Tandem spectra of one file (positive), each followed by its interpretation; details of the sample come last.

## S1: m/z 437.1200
+++, > 20 %	56.965	67.054 [C5H7+]	79.054 [C6H7+]	89.038 [C7H5+]	91.054 [C7H7+]
ID: Ion formula probably C22H22NaO8+. A better scan would help confirm this.

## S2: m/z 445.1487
+++, > 20 %	55.054 [C4H7+]	67.054 [C5H7+]	69.033 [C4H5O+]	81.033 [C5H5O+]	81.069 [C6H9+]	95.085 [C7H11+]	127.039 [C6H7O3+]	145.028 [C9H5O2+]	177.054 [C10H9O3+]	210.193
ID: [M+H]+ of C23H24O9; probably Diferuloyl glycerol, COc1cc(C=CC(=O)OCC(O)COC(=O)C=Cc2ccc(O)c(OC)c2)ccc1O or a near isomer.
Structure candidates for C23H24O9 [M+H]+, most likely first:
  Diferuloyl glycerol, COc1cc(C=CC(=O)OCC(O)COC(=O)C=Cc2ccc(O)c(OC)c2)ccc1O, p=0.29
  1,2-diferuloyl-glycerol, COc1cc(C=CC(=O)OCC(CO)OC(=O)C=Cc2ccc(O)c(OC)c2)ccc1O, p=0.12
  other, p=0.59

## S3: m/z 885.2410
+++, > 20 %	117.033 [C8H5O+]	145.028 [C9H5O2+]	177.054 [C10H9O3+]
++, 5–20 %	81.033 [C5H5O+]	89.038 [C7H5+]	109.028 [C6H5O2+]	127.039 [C6H7O3+]	149.060 [C9H9O2+]	169.049 [C8H9O4+]	199.036 [C10H8NaO3+]
ID: [M+Na]+ of C40H46O21; a weak lead is COc1cc(C=CC(=O)OCC2OC(COC(C)=O)(OC3OC(COC(C)=O)C(OC(C)=O)C(O)C3OC(C)=O)C(OC(=O)C=Cc3ccc(O)c(OC)c3)C2O)ccc1O or something close to it.
Structure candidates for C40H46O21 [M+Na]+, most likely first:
  COc1cc(C=CC(=O)OCC2OC(COC(C)=O)(OC3OC(COC(C)=O)C(OC(C)=O)C(O)C3OC(C)=O)C(OC(=O)C=Cc3ccc(O)c(OC)c3)C2O)ccc1O, p=0.52
  COc1cc(C=CC(=O)OCC2OC(COC(C)=O)(OC3OC(COC(C)=O)C(OC(C)=O)C(OC(C)=O)C3O)C(OC(=O)C=Cc3ccc(O)c(OC)c3)C2O)ccc1O, p=0.10
  COc1cc(C=CC(=O)OCC2OC(COC(C)=O)(OC3OC(COC(C)=O)C(O)C(OC(C)=O)C3OC(C)=O)C(OC(=O)C=Cc3ccc(O)c(OC)c3)C2O)ccc1O, p=0.08
  COc1cc(C=CC(=O)OCC2OC(CO)(OC3OC(COC(C)=O)C(OC(C)=O)C(OC(C)=O)C3OC(C)=O)C(OC(=O)C=Cc3ccc(O)c(OC)c3)C2O)ccc1O, p=0.05
  other, p=0.25

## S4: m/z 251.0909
+++, > 20 %	63.023 [C5H3+]	78.046 [C6H6+•]	89.038 [C7H5+]	95.049 [C6H7O+]	117.033 [C8H5O+]	145.028 [C9H5O2+]	177.054 [C10H9O3+]
++, 5–20 %	57.033 [C3H5O+]	91.054 [C7H7+]	105.044
ID: [M+H]+ of C13H14O5; a weak lead is COc1cc(C=CC(=O)OCC2CO2)ccc1O or something close to it. Class: Cinnamic acids and derivatives.
Structure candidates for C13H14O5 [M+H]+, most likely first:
  COc1cc(C=CC(=O)OCC2CO2)ccc1O, p=0.33
  2-oxopropyl 3-(4-hydroxy-3-methoxyphenyl)prop-2-enoate, COc1cc(C=CC(=O)OCC(C)=O)ccc1O, p=0.15
  other, p=0.52

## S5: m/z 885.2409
+++, > 20 %	885.240 [precursor]
++, 5–20 %	177.054 [C10H9O3+]	343.078 [C16H16NaO7+]
+, ≤ 5 %	109.028 [C6H5O2+]	145.028 [C9H5O2+]	199.036 [C10H8NaO3+]	329.084 [C12H18NaO9+]	385.088 [C18H18NaO8+]	579.146	597.157
ID: [M+Na]+ of C40H46O21; a weak lead is COc1cc(C=CC(=O)OCC2OC(COC(C)=O)(OC3OC(COC(C)=O)C(O)C(OC(C)=O)C3OC(C)=O)C(OC(=O)C=Cc3ccc(O)c(OC)c3)C2O)ccc1O or something close to it. Class: Carboxylic acids and derivatives.
Structure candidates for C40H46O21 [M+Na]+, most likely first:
  COc1cc(C=CC(=O)OCC2OC(COC(C)=O)(OC3OC(COC(C)=O)C(OC(C)=O)C(O)C3OC(C)=O)C(OC(=O)C=Cc3ccc(O)c(OC)c3)C2O)ccc1O, p=0.30
  COc1cc(C=CC(=O)OCC2OC(COC(C)=O)(OC3OC(COC(C)=O)C(O)C(OC(C)=O)C3OC(C)=O)C(OC(=O)C=Cc3ccc(O)c(OC)c3)C2O)ccc1O, p=0.19
  COc1cc(C=CC(=O)OCC2OC(COC(C)=O)(OC3OC(COC(C)=O)C(OC(C)=O)C(OC(C)=O)C3O)C(OC(=O)C=Cc3ccc(O)c(OC)c3)C2O)ccc1O, p=0.12
  COc1cc(C=CC(=O)OCC2OC(CO)(OC3OC(COC(C)=O)C(OC(C)=O)C(OC(C)=O)C3OC(C)=O)C(OC(=O)C=Cc3ccc(O)c(OC)c3)C2O)ccc1O, p=0.06
  other, p=0.33

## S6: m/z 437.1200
+++, > 20 %	55.054 [C4H7+]	56.965	67.054 [C5H7+]	79.054 [C6H7+]	91.054 [C7H7+]
ID: Ion formula probably C22H22NaO8+. A better scan would help confirm this.

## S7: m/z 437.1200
+++, > 20 %	55.054 [C4H7+]	56.965	67.054 [C5H7+]	79.054 [C6H7+]	91.054 [C7H7+]
ID: Ion formula probably C22H22NaO8+. A better scan would help confirm this.

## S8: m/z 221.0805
+++, > 20 %	51.023 [C4H3+]	53.038 [C4H5+]	65.038 [C5H5+]	79.054 [C6H7+]	91.054 [C7H7+]	95.049 [C6H7O+]	105.044	105.069 [C8H9+]	147.044 [C9H7O2+]
++, 5–20 %	77.038 [C6H5+]
ID: Ion C12H13O4+, likely [M+H]+ of C12H12O4; structure open.

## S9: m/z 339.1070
+++, > 20 %	55.054 [C4H7+]	56.965	57.070 [C4H9+]	67.054 [C5H7+]	69.069 [C5H9+]	81.069 [C6H9+]	89.038 [C7H5+]	117.033 [C8H5O+]	145.028 [C9H5O2+]	177.054 [C10H9O3+]
ID: Ion C16H19O8+, likely [M+H]+ of C16H18O8; structure open.
Structure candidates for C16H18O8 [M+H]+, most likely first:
  O=C(C=Cc1ccc(O)cc1)OC1CC(O)(C(=O)O)CC(O)C1O, p=0.15
  COC(=O)CC(OC(=O)C=Cc1ccc(O)c(OC)c1)C(=O)OC, p=0.09
  other, p=0.76

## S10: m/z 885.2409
+++, > 20 %	885.241 [precursor]
++, 5–20 %	177.054 [C10H9O3+]	343.078 [C16H16NaO7+]
+, ≤ 5 %	145.028 [C9H5O2+]	149.021 [C6H6NaO3+]	199.036 [C10H8NaO3+]	329.084 [C12H18NaO9+]	385.089 [C18H18NaO8+]	579.147	597.157
ID: [M+Na]+ of C40H46O21; a weak lead is COc1cc(C=CC(=O)OCC2OC(COC(C)=O)(OC3OC(COC(C)=O)C(O)C(OC(C)=O)C3OC(C)=O)C(OC(=O)C=Cc3ccc(O)c(OC)c3)C2O)ccc1O or something close to it. Class: Carboxylic acids and derivatives.
Structure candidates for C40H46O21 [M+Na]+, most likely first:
  COc1cc(C=CC(=O)OCC2OC(COC(C)=O)(OC3OC(COC(C)=O)C(OC(C)=O)C(O)C3OC(C)=O)C(OC(=O)C=Cc3ccc(O)c(OC)c3)C2O)ccc1O, p=0.30
  COc1cc(C=CC(=O)OCC2OC(COC(C)=O)(OC3OC(COC(C)=O)C(O)C(OC(C)=O)C3OC(C)=O)C(OC(=O)C=Cc3ccc(O)c(OC)c3)C2O)ccc1O, p=0.19
  COc1cc(C=CC(=O)OCC2OC(COC(C)=O)(OC3OC(COC(C)=O)C(OC(C)=O)C(OC(C)=O)C3O)C(OC(=O)C=Cc3ccc(O)c(OC)c3)C2O)ccc1O, p=0.12
  COc1cc(C=CC(=O)OCC2OC(CO)(OC3OC(COC(C)=O)C(OC(C)=O)C(OC(C)=O)C3OC(C)=O)C(OC(=O)C=Cc3ccc(O)c(OC)c3)C2O)ccc1O, p=0.06
  other, p=0.33

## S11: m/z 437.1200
+++, > 20 %	55.054 [C4H7+]	56.965	67.054 [C5H7+]	79.054 [C6H7+]	81.069 [C6H9+]	91.054 [C7H7+]
ID: Ion formula probably C22H22NaO8+. A better scan would help confirm this.

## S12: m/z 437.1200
+++, > 20 %	55.054 [C4H7+]	67.054 [C5H7+]	81.069 [C6H9+]	91.054 [C7H7+]	317.055
ID: Ion formula probably C22H22NaO8+. A better scan would help confirm this.

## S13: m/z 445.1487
+++, > 20 %	89.038 [C7H5+]	117.033 [C8H5O+]	145.028 [C9H5O2+]	177.054 [C10H9O3+]
++, 5–20 %	67.054 [C5H7+]	69.033 [C4H5O+]	81.069 [C6H9+]	95.085 [C7H11+]	127.039 [C6H7O3+]	149.060 [C9H9O2+]
ID: [M+H]+ of C23H24O9; probably Diferuloyl glycerol, COc1cc(C=CC(=O)OCC(O)COC(=O)C=Cc2ccc(O)c(OC)c2)ccc1O or a near isomer.
Structure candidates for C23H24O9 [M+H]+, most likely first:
  Diferuloyl glycerol, COc1cc(C=CC(=O)OCC(O)COC(=O)C=Cc2ccc(O)c(OC)c2)ccc1O, p=0.30
  1,2-diferuloyl-glycerol, COc1cc(C=CC(=O)OCC(CO)OC(=O)C=Cc2ccc(O)c(OC)c2)ccc1O, p=0.12
  other, p=0.58

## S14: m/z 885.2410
+++, > 20 %	117.033 [C8H5O+]	145.028 [C9H5O2+]	177.054 [C10H9O3+]
++, 5–20 %	81.033 [C5H5O+]	89.038 [C7H5+]	109.028 [C6H5O2+]	127.039 [C6H7O3+]	149.059 [C9H9O2+]	169.049 [C8H9O4+]	199.036 [C10H8NaO3+]
ID: [M+Na]+ of C40H46O21; a weak lead is COc1cc(C=CC(=O)OCC2OC(COC(C)=O)(OC3OC(COC(C)=O)C(OC(C)=O)C(O)C3OC(C)=O)C(OC(=O)C=Cc3ccc(O)c(OC)c3)C2O)ccc1O or something close to it.
Structure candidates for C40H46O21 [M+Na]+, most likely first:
  COc1cc(C=CC(=O)OCC2OC(COC(C)=O)(OC3OC(COC(C)=O)C(OC(C)=O)C(O)C3OC(C)=O)C(OC(=O)C=Cc3ccc(O)c(OC)c3)C2O)ccc1O, p=0.52
  COc1cc(C=CC(=O)OCC2OC(COC(C)=O)(OC3OC(COC(C)=O)C(OC(C)=O)C(OC(C)=O)C3O)C(OC(=O)C=Cc3ccc(O)c(OC)c3)C2O)ccc1O, p=0.10
  COc1cc(C=CC(=O)OCC2OC(COC(C)=O)(OC3OC(COC(C)=O)C(O)C(OC(C)=O)C3OC(C)=O)C(OC(=O)C=Cc3ccc(O)c(OC)c3)C2O)ccc1O, p=0.08
  COc1cc(C=CC(=O)OCC2OC(CO)(OC3OC(COC(C)=O)C(OC(C)=O)C(OC(C)=O)C3OC(C)=O)C(OC(=O)C=Cc3ccc(O)c(OC)c3)C2O)ccc1O, p=0.05
  other, p=0.25

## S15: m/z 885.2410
+++, > 20 %	885.240 [precursor]
++, 5–20 %	145.028 [C9H5O2+]	177.054 [C10H9O3+]
+, ≤ 5 %	89.038 [C7H5+]	109.028 [C6H5O2+]	117.033 [C8H5O+]	149.060 [C9H9O2+]	199.036 [C10H8NaO3+]	343.078 [C16H16NaO7+]	579.147
ID: [M+Na]+ of C40H46O21; a weak lead is COc1cc(C=CC(=O)OCC2OC(COC(C)=O)(OC3OC(COC(C)=O)C(OC(C)=O)C(O)C3OC(C)=O)C(OC(=O)C=Cc3ccc(O)c(OC)c3)C2O)ccc1O or something close to it. Class: Carboxylic acids and derivatives.
Structure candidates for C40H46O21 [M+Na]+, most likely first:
  COc1cc(C=CC(=O)OCC2OC(COC(C)=O)(OC3OC(COC(C)=O)C(OC(C)=O)C(O)C3OC(C)=O)C(OC(=O)C=Cc3ccc(O)c(OC)c3)C2O)ccc1O, p=0.53
  COc1cc(C=CC(=O)OCC2OC(COC(C)=O)(OC3OC(COC(C)=O)C(OC(C)=O)C(OC(C)=O)C3O)C(OC(=O)C=Cc3ccc(O)c(OC)c3)C2O)ccc1O, p=0.10
  COc1cc(C=CC(=O)OCC2OC(COC(C)=O)(OC3OC(COC(C)=O)C(O)C(OC(C)=O)C3OC(C)=O)C(OC(=O)C=Cc3ccc(O)c(OC)c3)C2O)ccc1O, p=0.08
  COc1cc(C=CC(=O)OCC2OC(CO)(OC3OC(COC(C)=O)C(OC(C)=O)C(OC(C)=O)C3OC(C)=O)C(OC(=O)C=Cc3ccc(O)c(OC)c3)C2O)ccc1O, p=0.05
  other, p=0.24

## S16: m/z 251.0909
+++, > 20 %	51.023 [C4H3+]	53.038 [C4H5+]	89.038 [C7H5+]	91.054 [C7H7+]	95.049 [C6H7O+]	105.044	141.000	145.028 [C9H5O2+]	177.054 [C10H9O3+]	219.047
ID: [M+H]+ of C13H14O5; a weak lead is COc1cc(C=CC(=O)OCC2CO2)ccc1O or something close to it. Class: Cinnamic acids and derivatives.
Structure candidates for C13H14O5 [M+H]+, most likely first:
  COc1cc(C=CC(=O)OCC2CO2)ccc1O, p=0.33
  2-oxopropyl 3-(4-hydroxy-3-methoxyphenyl)prop-2-enoate, COc1cc(C=CC(=O)OCC(C)=O)ccc1O, p=0.15
  other, p=0.52

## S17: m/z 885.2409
+++, > 20 %	885.240 [precursor]
++, 5–20 %	177.054 [C10H9O3+]	343.078 [C16H16NaO7+]
+, ≤ 5 %	145.028 [C9H5O2+]	199.036 [C10H8NaO3+]	329.084 [C12H18NaO9+]	385.089 [C18H18NaO8+]	579.147	597.157	825.220 [C38H42NaO19+]
ID: [M+Na]+ of C40H46O21; a weak lead is COc1cc(C=CC(=O)OCC2OC(COC(C)=O)(OC3OC(COC(C)=O)C(O)C(OC(C)=O)C3OC(C)=O)C(OC(=O)C=Cc3ccc(O)c(OC)c3)C2O)ccc1O or something close to it. Class: Carboxylic acids and derivatives.
Structure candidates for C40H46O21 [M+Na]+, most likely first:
  COc1cc(C=CC(=O)OCC2OC(COC(C)=O)(OC3OC(COC(C)=O)C(OC(C)=O)C(O)C3OC(C)=O)C(OC(=O)C=Cc3ccc(O)c(OC)c3)C2O)ccc1O, p=0.30
  COc1cc(C=CC(=O)OCC2OC(COC(C)=O)(OC3OC(COC(C)=O)C(O)C(OC(C)=O)C3OC(C)=O)C(OC(=O)C=Cc3ccc(O)c(OC)c3)C2O)ccc1O, p=0.19
  COc1cc(C=CC(=O)OCC2OC(COC(C)=O)(OC3OC(COC(C)=O)C(OC(C)=O)C(OC(C)=O)C3O)C(OC(=O)C=Cc3ccc(O)c(OC)c3)C2O)ccc1O, p=0.12
  COc1cc(C=CC(=O)OCC2OC(CO)(OC3OC(COC(C)=O)C(OC(C)=O)C(OC(C)=O)C3OC(C)=O)C(OC(=O)C=Cc3ccc(O)c(OC)c3)C2O)ccc1O, p=0.06
  other, p=0.33

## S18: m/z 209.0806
+++, > 20 %	63.022 [C5H3+]	65.038 [C5H5+]	67.054 [C5H7+]	78.046 [C6H6+•]	79.054 [C6H7+]	89.038 [C7H5+]	91.054 [C7H7+]	95.049 [C6H7O+]	145.028 [C9H5O2+]	177.054 [C10H9O3+]
ID: [M+H]+ of C11H12O4; probably Methyl ferulate, COC(=O)C=Cc1ccc(O)c(OC)c1 or a near isomer.
Structure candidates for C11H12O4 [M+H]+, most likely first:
  Methyl ferulate, COC(=O)C=Cc1ccc(O)c(OC)c1, p=0.35
  COC(=O)C1=CC2CC1C=C2C(=O)OC, p=0.04
  COC(=O)C1=CCC2C(C(=O)OC)=CC12, p=0.04
  other, p=0.57

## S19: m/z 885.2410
+++, > 20 %	885.241 [precursor]
++, 5–20 %	145.028 [C9H5O2+]	177.054 [C10H9O3+]
+, ≤ 5 %	89.038 [C7H5+]	109.028 [C6H5O2+]	117.033 [C8H5O+]	149.060 [C9H9O2+]	199.036 [C10H8NaO3+]	343.078 [C16H16NaO7+]	579.147
ID: [M+Na]+ of C40H46O21; a weak lead is COc1cc(C=CC(=O)OCC2OC(COC(C)=O)(OC3OC(COC(C)=O)C(OC(C)=O)C(O)C3OC(C)=O)C(OC(=O)C=Cc3ccc(O)c(OC)c3)C2O)ccc1O or something close to it. Class: Carboxylic acids and derivatives.
Structure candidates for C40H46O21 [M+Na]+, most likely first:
  COc1cc(C=CC(=O)OCC2OC(COC(C)=O)(OC3OC(COC(C)=O)C(OC(C)=O)C(O)C3OC(C)=O)C(OC(=O)C=Cc3ccc(O)c(OC)c3)C2O)ccc1O, p=0.53
  COc1cc(C=CC(=O)OCC2OC(COC(C)=O)(OC3OC(COC(C)=O)C(OC(C)=O)C(OC(C)=O)C3O)C(OC(=O)C=Cc3ccc(O)c(OC)c3)C2O)ccc1O, p=0.10
  COc1cc(C=CC(=O)OCC2OC(COC(C)=O)(OC3OC(COC(C)=O)C(O)C(OC(C)=O)C3OC(C)=O)C(OC(=O)C=Cc3ccc(O)c(OC)c3)C2O)ccc1O, p=0.08
  COc1cc(C=CC(=O)OCC2OC(CO)(OC3OC(COC(C)=O)C(OC(C)=O)C(OC(C)=O)C3OC(C)=O)C(OC(=O)C=Cc3ccc(O)c(OC)c3)C2O)ccc1O, p=0.05
  other, p=0.24

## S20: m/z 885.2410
+++, > 20 %	145.028 [C9H5O2+]	177.054 [C10H9O3+]	343.078 [C16H16NaO7+]
++, 5–20 %	81.033 [C5H5O+]	109.028 [C6H5O2+]	117.033 [C8H5O+]	127.039 [C6H7O3+]	169.049 [C8H9O4+]	199.036 [C10H8NaO3+]	210.172
ID: [M+Na]+ of C40H46O21; a weak lead is COc1cc(C=CC(=O)OCC2OC(COC(C)=O)(OC3OC(COC(C)=O)C(OC(C)=O)C(O)C3OC(C)=O)C(OC(=O)C=Cc3ccc(O)c(OC)c3)C2O)ccc1O or something close to it. Class: Carboxylic acids and derivatives.
Structure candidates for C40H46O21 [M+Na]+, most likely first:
  COc1cc(C=CC(=O)OCC2OC(COC(C)=O)(OC3OC(COC(C)=O)C(OC(C)=O)C(O)C3OC(C)=O)C(OC(=O)C=Cc3ccc(O)c(OC)c3)C2O)ccc1O, p=0.53
  COc1cc(C=CC(=O)OCC2OC(COC(C)=O)(OC3OC(COC(C)=O)C(OC(C)=O)C(OC(C)=O)C3O)C(OC(=O)C=Cc3ccc(O)c(OC)c3)C2O)ccc1O, p=0.10
  COc1cc(C=CC(=O)OCC2OC(COC(C)=O)(OC3OC(COC(C)=O)C(O)C(OC(C)=O)C3OC(C)=O)C(OC(=O)C=Cc3ccc(O)c(OC)c3)C2O)ccc1O, p=0.08
  COc1cc(C=CC(=O)OCC2OC(CO)(OC3OC(COC(C)=O)C(OC(C)=O)C(OC(C)=O)C3OC(C)=O)C(OC(=O)C=Cc3ccc(O)c(OC)c3)C2O)ccc1O, p=0.05
  other, p=0.24

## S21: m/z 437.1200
+++, > 20 %	55.054 [C4H7+]	56.965	67.054 [C5H7+]	79.054 [C6H7+]	91.054 [C7H7+]
ID: Ion formula probably C22H22NaO8+. A better scan would help confirm this.

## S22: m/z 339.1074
+++, > 20 %	55.054 [C4H7+]	56.965	57.070 [C4H9+]	67.054 [C5H7+]	69.069 [C5H9+]	81.069 [C6H9+]	83.085 [C6H11+]	89.038 [C7H5+]	95.085 [C7H11+]	177.054 [C10H9O3+]
ID: Ion C16H19O8+, likely [M+H]+ of C16H18O8; structure open.
Structure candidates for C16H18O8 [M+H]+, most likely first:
  O=C(C=Cc1ccc(O)cc1)OC1CC(O)(C(=O)O)CC(O)C1O, p=0.15
  COC(=O)CC(OC(=O)C=Cc1ccc(O)c(OC)c1)C(=O)OC, p=0.09
  other, p=0.76

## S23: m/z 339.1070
+++, > 20 %	55.054 [C4H7+]	56.965	57.070 [C4H9+]	67.054 [C5H7+]	69.069 [C5H9+]	81.069 [C6H9+]	89.038 [C7H5+]	117.033 [C8H5O+]	145.028 [C9H5O2+]	177.054 [C10H9O3+]
ID: Ion C16H19O8+, likely [M+H]+ of C16H18O8; structure open.
Structure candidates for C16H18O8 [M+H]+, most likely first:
  O=C(C=Cc1ccc(O)cc1)OC1CC(O)(C(=O)O)CC(O)C1O, p=0.30
  other, p=0.70

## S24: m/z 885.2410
+++, > 20 %	117.033 [C8H5O+]	145.028 [C9H5O2+]	177.054 [C10H9O3+]
++, 5–20 %	81.033 [C5H5O+]	89.038 [C7H5+]	109.028 [C6H5O2+]	127.039 [C6H7O3+]	149.060 [C9H9O2+]	169.049 [C8H9O4+]	199.036 [C10H8NaO3+]
ID: [M+Na]+ of C40H46O21; a weak lead is COc1cc(C=CC(=O)OCC2OC(COC(C)=O)(OC3OC(COC(C)=O)C(OC(C)=O)C(O)C3OC(C)=O)C(OC(=O)C=Cc3ccc(O)c(OC)c3)C2O)ccc1O or something close to it. Class: Carboxylic acids and derivatives.
Structure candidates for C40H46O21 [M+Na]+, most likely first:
  COc1cc(C=CC(=O)OCC2OC(COC(C)=O)(OC3OC(COC(C)=O)C(OC(C)=O)C(O)C3OC(C)=O)C(OC(=O)C=Cc3ccc(O)c(OC)c3)C2O)ccc1O, p=0.52
  COc1cc(C=CC(=O)OCC2OC(COC(C)=O)(OC3OC(COC(C)=O)C(OC(C)=O)C(OC(C)=O)C3O)C(OC(=O)C=Cc3ccc(O)c(OC)c3)C2O)ccc1O, p=0.10
  COc1cc(C=CC(=O)OCC2OC(COC(C)=O)(OC3OC(COC(C)=O)C(O)C(OC(C)=O)C3OC(C)=O)C(OC(=O)C=Cc3ccc(O)c(OC)c3)C2O)ccc1O, p=0.08
  COc1cc(C=CC(=O)OCC2OC(CO)(OC3OC(COC(C)=O)C(OC(C)=O)C(OC(C)=O)C3OC(C)=O)C(OC(=O)C=Cc3ccc(O)c(OC)c3)C2O)ccc1O, p=0.05
  other, p=0.25

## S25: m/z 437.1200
+++, > 20 %	56.965	67.054 [C5H7+]	79.054 [C6H7+]	91.054 [C7H7+]	210.179
ID: Ion formula probably C22H22NaO8+. A better scan would help confirm this.

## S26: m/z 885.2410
+++, > 20 %	117.033 [C8H5O+]	145.028 [C9H5O2+]	177.054 [C10H9O3+]
++, 5–20 %	81.033 [C5H5O+]	89.038 [C7H5+]	109.028 [C6H5O2+]	127.039 [C6H7O3+]	149.060 [C9H9O2+]	169.049 [C8H9O4+]	199.036 [C10H8NaO3+]
ID: [M+Na]+ of C40H46O21; a weak lead is COc1cc(C=CC(=O)OCC2OC(COC(C)=O)(OC3OC(COC(C)=O)C(OC(C)=O)C(O)C3OC(C)=O)C(OC(=O)C=Cc3ccc(O)c(OC)c3)C2O)ccc1O or something close to it. Class: Carboxylic acids and derivatives.
Structure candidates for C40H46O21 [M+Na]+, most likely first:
  COc1cc(C=CC(=O)OCC2OC(COC(C)=O)(OC3OC(COC(C)=O)C(OC(C)=O)C(O)C3OC(C)=O)C(OC(=O)C=Cc3ccc(O)c(OC)c3)C2O)ccc1O, p=0.52
  COc1cc(C=CC(=O)OCC2OC(COC(C)=O)(OC3OC(COC(C)=O)C(OC(C)=O)C(OC(C)=O)C3O)C(OC(=O)C=Cc3ccc(O)c(OC)c3)C2O)ccc1O, p=0.10
  COc1cc(C=CC(=O)OCC2OC(COC(C)=O)(OC3OC(COC(C)=O)C(O)C(OC(C)=O)C3OC(C)=O)C(OC(=O)C=Cc3ccc(O)c(OC)c3)C2O)ccc1O, p=0.08
  COc1cc(C=CC(=O)OCC2OC(CO)(OC3OC(COC(C)=O)C(OC(C)=O)C(OC(C)=O)C3OC(C)=O)C(OC(=O)C=Cc3ccc(O)c(OC)c3)C2O)ccc1O, p=0.05
  other, p=0.25
